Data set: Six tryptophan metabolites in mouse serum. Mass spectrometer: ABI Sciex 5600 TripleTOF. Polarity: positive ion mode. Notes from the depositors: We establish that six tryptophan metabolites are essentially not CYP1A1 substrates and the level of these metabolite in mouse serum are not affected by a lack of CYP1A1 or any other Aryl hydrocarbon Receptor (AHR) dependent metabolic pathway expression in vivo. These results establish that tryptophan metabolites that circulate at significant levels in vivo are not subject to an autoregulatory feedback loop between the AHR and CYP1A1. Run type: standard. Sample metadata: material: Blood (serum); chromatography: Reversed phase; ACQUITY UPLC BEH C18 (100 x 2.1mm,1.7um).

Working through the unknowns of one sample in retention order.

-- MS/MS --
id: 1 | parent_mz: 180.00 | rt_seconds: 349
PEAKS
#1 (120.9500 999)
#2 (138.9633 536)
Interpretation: Likely inorganic or metal-containing ion. This scan alone may not settle the call. Confidence 0.78.

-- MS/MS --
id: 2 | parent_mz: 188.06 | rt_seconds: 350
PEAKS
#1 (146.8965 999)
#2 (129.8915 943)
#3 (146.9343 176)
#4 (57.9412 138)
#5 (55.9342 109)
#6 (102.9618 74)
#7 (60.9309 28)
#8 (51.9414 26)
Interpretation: Likely inorganic or metal-containing ion. Confidence 0.80.

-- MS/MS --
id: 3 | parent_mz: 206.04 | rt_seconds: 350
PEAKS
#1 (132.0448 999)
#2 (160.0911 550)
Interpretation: Likely siloxane background ion. This scan alone may not settle the call. Confidence 0.93.

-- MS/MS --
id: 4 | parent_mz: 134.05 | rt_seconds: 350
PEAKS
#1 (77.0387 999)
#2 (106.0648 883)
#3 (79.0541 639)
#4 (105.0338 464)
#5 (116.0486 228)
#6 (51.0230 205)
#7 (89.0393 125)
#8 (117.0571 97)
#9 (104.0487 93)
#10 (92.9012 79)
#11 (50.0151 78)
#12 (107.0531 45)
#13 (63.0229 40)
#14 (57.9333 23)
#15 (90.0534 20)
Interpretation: Likely inorganic or metal-containing ion. This scan alone may not settle the call. Confidence 0.78.

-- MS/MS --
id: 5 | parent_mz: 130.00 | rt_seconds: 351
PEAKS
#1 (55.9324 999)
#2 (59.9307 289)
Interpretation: Likely inorganic or metal-containing ion. This scan alone may not settle the call. Confidence 0.78.

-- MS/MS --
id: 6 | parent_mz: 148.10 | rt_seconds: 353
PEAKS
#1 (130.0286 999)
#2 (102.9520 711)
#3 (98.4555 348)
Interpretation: Likely inorganic or metal-containing ion. This scan alone may not settle the call. Confidence 0.78.

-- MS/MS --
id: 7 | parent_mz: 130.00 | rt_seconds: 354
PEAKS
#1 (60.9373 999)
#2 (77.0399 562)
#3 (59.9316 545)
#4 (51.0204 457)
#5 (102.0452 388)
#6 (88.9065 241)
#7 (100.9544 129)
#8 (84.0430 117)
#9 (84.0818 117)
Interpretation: Likely inorganic or metal-containing ion. This scan alone may not settle the call. Confidence 0.78.

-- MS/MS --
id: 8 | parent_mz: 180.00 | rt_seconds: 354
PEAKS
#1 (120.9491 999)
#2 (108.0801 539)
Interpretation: Likely inorganic or metal-containing ion. This scan alone may not settle the call. Confidence 0.78.

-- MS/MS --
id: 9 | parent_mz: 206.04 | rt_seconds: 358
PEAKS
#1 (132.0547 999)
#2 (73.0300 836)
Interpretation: Likely siloxane background ion. This scan alone may not settle the call. Confidence 0.93.

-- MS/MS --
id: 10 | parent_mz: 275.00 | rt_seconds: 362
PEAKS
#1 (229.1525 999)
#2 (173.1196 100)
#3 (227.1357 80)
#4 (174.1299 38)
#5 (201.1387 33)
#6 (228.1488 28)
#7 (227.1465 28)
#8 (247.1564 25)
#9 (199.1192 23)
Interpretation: Likely inorganic or metal-containing ion. This scan alone may not settle the call. Confidence 0.78.

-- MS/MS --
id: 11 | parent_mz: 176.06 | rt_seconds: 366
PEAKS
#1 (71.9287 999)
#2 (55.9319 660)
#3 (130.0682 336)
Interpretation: Likely inorganic or metal-containing ion. This scan alone may not settle the call. Confidence 0.78.

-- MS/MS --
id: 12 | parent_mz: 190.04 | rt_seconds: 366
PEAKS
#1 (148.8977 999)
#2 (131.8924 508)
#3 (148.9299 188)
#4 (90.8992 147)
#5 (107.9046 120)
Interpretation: Likely inorganic or metal-containing ion. Confidence 0.80.

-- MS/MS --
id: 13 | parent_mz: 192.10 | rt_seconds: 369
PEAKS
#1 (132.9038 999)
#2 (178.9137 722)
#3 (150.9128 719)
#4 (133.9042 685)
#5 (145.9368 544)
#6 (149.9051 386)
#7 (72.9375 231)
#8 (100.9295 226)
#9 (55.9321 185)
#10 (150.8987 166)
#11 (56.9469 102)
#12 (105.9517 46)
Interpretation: Likely inorganic or metal-containing ion. Confidence 0.80.

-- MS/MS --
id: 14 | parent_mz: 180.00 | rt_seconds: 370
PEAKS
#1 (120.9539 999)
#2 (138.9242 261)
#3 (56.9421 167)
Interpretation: Likely inorganic or metal-containing ion. This scan alone may not settle the call. Confidence 0.78.

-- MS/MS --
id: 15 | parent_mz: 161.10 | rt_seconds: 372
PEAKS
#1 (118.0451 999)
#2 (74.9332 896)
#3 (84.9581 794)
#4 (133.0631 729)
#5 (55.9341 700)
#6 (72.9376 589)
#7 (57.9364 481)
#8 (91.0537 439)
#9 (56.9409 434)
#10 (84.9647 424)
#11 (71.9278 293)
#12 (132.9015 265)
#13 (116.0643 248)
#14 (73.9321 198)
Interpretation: Likely inorganic or metal-containing ion. This scan alone may not settle the call. Confidence 0.78.
